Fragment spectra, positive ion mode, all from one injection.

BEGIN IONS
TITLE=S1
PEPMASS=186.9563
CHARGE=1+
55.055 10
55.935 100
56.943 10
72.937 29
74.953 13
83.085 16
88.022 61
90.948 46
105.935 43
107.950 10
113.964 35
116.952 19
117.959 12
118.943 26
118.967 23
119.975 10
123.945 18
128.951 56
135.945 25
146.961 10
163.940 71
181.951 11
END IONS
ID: Reads as inorganic or metal-containing ion. Estimated probability 0.80. RT 2.2 min.

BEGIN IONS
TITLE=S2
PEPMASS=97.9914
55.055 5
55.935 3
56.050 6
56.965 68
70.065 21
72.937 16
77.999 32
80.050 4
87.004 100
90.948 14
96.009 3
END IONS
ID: Reads as magnesium adduct ion (MgC2H4NS+). Estimated probability 0.91. RT 2.2 min.

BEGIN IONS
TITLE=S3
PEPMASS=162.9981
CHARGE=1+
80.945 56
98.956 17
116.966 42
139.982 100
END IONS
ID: Reads as inorganic or metal-containing ion. Estimated probability 0.80. RT 2.2 min.

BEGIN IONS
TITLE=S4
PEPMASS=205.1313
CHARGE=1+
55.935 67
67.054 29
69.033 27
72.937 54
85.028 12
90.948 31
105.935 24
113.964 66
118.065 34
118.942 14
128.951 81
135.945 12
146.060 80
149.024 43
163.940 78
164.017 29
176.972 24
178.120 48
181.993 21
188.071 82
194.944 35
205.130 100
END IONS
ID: Reads as inorganic or metal-containing ion. This scan alone may not settle the call. Estimated probability 0.78. RT 2.2 min.

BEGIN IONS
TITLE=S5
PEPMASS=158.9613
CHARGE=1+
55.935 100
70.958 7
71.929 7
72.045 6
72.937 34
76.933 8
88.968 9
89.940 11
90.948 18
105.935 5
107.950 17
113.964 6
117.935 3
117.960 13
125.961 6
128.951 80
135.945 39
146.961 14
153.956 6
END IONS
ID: Reads as inorganic or metal-containing ion. Estimated probability 0.80. RT 2.2 min.

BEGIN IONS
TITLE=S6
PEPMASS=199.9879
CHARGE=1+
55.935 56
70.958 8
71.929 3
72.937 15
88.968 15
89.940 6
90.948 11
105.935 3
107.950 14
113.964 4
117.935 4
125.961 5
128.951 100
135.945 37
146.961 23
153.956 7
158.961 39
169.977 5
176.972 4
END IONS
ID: Reads as inorganic or metal-containing ion. Estimated probability 0.80. RT 2.3 min.

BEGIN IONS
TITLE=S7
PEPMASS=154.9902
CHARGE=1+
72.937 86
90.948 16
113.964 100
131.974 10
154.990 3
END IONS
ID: Reads as inorganic or metal-containing ion. Estimated probability 0.80. RT 2.3 min.

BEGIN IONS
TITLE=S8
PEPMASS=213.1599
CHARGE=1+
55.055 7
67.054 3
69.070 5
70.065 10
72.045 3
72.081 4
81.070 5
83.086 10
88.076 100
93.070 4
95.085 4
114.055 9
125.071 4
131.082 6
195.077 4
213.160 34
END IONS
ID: Likely formula C11H20N2O2 ([M+H]+, ion C11H21N2O2+). Estimated probability 0.74. RT 2.3 min.
Annotated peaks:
  55.055 C4H7+ (C7H14N2O2 lost)
  69.070 C5H9+ (C6H12N2O2 lost)
  70.065 C4H8N+ (C7H13NO2 lost)
  81.070 C6H9+ (C5H12N2O2 lost)
  83.086 C6H11+ (C5H10N2O2 lost)
  88.076 C4H10NO+ (C7H11NO lost)
  93.070 C7H9+ (C4H12N2O2 lost)
  95.085 C7H11+ (C4H10N2O2 lost)
  114.055 C5H8NO2+ (C6H13N lost)
  131.082 C5H11N2O2+ (C6H10 lost)
  213.160 C11H21N2O2+ precursor

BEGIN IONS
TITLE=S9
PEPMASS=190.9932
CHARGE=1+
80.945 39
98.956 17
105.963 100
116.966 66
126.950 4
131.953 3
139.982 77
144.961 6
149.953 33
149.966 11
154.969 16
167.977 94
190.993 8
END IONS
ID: Reads as inorganic or metal-containing ion. Estimated probability 0.80. RT 2.3 min.

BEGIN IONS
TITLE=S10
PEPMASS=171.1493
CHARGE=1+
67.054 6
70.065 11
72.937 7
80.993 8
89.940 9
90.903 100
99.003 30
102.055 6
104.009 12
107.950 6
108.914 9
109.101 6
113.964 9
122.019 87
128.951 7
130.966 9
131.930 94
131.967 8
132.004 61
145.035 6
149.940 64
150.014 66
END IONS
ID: Composition C9H19N2O+; not identified further. This scan alone may not settle the call. Some main peaks are unassigned, so the spectrum may be mixed. RT 2.3 min.

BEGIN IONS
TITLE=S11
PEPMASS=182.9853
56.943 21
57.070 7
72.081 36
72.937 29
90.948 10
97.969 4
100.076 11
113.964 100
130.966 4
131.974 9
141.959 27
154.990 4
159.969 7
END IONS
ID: Reads as iron adduct ion (FeC5H7N2O2+). Estimated probability 0.82. RT 2.3 min.

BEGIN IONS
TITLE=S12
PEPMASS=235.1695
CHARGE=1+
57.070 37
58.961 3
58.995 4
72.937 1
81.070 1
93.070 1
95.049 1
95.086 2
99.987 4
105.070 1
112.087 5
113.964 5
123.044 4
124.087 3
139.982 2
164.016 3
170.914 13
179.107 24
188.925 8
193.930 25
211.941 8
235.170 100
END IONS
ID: Likely formula C15H22O2 ([M+H]+, ion C15H23O2+). RT 2.3 min.

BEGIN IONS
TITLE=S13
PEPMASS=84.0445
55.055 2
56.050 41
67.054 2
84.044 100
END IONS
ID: Likely formula C4H5NO ([M+H]+, ion C4H6NO+). Estimated probability 0.80. RT 2.4 min.
Annotated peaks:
  56.050 C3H6N+ (CO lost)
  84.044 C4H6NO+ precursor

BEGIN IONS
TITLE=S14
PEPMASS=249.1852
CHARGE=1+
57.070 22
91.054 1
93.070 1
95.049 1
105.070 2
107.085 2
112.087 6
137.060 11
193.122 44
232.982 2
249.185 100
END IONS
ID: [M+H]+ of C16H24O2, probably 3',5'-Bis(tert-butyl)-4'-hydroxyacetophenone, CC(=O)c1cc(C(C)(C)C)c(O)c(C(C)(C)C)c1. Estimated probability 0.74. RT 2.4 min.
Ranked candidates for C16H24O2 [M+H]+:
  3',5'-Bis(tert-butyl)-4'-hydroxyacetophenone, CC(=O)c1cc(C(C)(C)C)c(O)c(C(C)(C)C)c1: 74%
  1-(3,5-ditert-butyl-2-hydroxyphenyl)ethanone, CC(=O)c1cc(C(C)(C)C)cc(C(C)(C)C)c1O: 3%
  7-tert-butyl-2,2,8-trimethyl-3,4-dihydrochromen-6-ol, Cc1c2c(cc(O)c1C(C)(C)C)CCC(C)(C)O2: 3%
  not listed: 20%
Annotated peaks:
  57.070 C4H9+ from *C(C)(C)C
  105.070 C8H9+ (C8H16O2 lost)
  107.085 C8H11+ (C8H14O2 lost)
  137.060 C8H9O2+ (C8H16 lost)
  193.122 C12H17O2+ from *c1cc(C(C)=O)cc(C(C)(C)C)c1O
  249.185 C16H25O2+ precursor

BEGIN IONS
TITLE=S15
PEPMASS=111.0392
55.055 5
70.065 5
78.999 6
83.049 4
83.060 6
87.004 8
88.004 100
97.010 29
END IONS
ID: No confident formula. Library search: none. RT 2.4 min.

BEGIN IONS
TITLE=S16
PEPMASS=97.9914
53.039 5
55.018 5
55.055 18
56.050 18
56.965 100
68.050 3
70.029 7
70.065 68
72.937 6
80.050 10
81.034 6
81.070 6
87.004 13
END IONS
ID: No confident formula. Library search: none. RT 2.4 min.

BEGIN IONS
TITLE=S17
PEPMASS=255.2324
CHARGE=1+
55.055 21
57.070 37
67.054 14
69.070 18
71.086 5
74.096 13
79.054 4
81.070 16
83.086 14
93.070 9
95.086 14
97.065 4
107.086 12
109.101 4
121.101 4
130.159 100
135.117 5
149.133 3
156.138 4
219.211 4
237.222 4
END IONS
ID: Composition C16H31O2+; not identified further. Class: Fatty Acyls. Estimated probability 1.00. RT 2.4 min.
Annotated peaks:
  55.055 C4H7+
  57.070 C4H9+ (C12H22O2 lost)
  67.054 C5H7+ (C11H24O2 lost)
  69.070 C5H9+ (C11H22O2 lost)
  71.086 C5H11+ (C11H20O2 lost)
  79.054 C6H7+ (C10H24O2 lost)
  81.070 C6H9+ (C10H22O2 lost)
  83.086 C6H11+ (C10H20O2 lost)
  93.070 C7H9+ (C9H22O2 lost)
  95.086 C7H11+ (C9H20O2 lost)
  107.086 C8H11+ (C8H20O2 lost)
  135.117 C10H15+ (C6H16O2 lost)
  237.222 C16H29O+ (H2O lost)

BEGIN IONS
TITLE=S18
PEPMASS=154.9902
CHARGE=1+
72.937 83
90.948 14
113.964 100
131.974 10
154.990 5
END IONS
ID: Reads as inorganic or metal-containing ion. Estimated probability 0.80. RT 2.5 min.

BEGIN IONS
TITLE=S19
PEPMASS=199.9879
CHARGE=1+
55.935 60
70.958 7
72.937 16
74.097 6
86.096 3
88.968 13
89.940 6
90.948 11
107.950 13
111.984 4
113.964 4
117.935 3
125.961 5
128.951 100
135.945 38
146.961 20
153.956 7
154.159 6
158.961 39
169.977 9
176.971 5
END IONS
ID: Reads as inorganic or metal-containing ion. Estimated probability 0.80. RT 2.5 min.

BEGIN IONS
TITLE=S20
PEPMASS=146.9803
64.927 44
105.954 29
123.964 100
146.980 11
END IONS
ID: Reads as inorganic or metal-containing ion. Estimated probability 0.80. RT 2.5 min.

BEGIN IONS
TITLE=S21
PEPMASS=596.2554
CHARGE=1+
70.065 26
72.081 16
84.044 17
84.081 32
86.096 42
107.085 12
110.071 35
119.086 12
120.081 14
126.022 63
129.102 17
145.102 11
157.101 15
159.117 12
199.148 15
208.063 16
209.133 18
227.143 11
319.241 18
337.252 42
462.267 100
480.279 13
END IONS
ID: Best ion formula, uncertain: C26H46NO10S2+. Class: Steroids and steroid derivatives. Estimated probability 0.90. RT 2.5 min.
Annotated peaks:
  70.065 C4H8N+
  72.081 C4H10N+
  84.044 C4H6NO+
  84.081 C5H10N+
  86.096 C5H12N+
  107.085 C8H11+
  119.086 C9H11+
  120.081 C8H10N+
  126.022 C2H8NO3S+
  145.102 C11H13+
  157.101 C12H13+
  159.117 C12H15+
  199.148 C15H19+
  208.063 C7H14NO4S+
  209.133 C16H17+
  227.143 C16H19O+
  319.241 C24H31+
  337.252 C24H33O+

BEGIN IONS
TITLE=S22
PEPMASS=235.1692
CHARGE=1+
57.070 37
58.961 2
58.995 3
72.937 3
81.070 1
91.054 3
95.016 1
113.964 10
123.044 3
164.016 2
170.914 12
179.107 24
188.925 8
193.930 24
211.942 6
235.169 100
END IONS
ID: Likely formula C15H22O2 ([M+H]+, ion C15H23O2+). Estimated probability 0.83. RT 2.5 min.
Ranked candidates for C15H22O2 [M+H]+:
  3,5-Ditert-butyl-4-hydroxybenzaldehyde, CC(C)(C)c1cc(C=O)cc(C(C)(C)C)c1O: 15%
  3,5-Di-tert-butylsalicylaldehyde, CC(C)(C)c1cc(C=O)c(O)c(C(C)(C)C)c1: 13%
  3,5-Di-tert-butylbenzoic acid, CC(C)(C)c1cc(C(=O)O)cc(C(C)(C)C)c1: 6%
  not listed: 66%
Annotated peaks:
  57.070 C4H9+ (C11H14O2 lost)
  91.054 C7H7+ (C8H16O2 lost)
  123.044 C7H7O2+ (C8H16 lost)
  179.107 C11H15O2+ (C4H8 lost)
  235.169 C15H23O2+ precursor

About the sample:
MS platform: Q Exactive
Method: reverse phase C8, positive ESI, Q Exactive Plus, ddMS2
Run type: blank
Dataset: Mice GIMap Large-Intestine Positive
MassIVE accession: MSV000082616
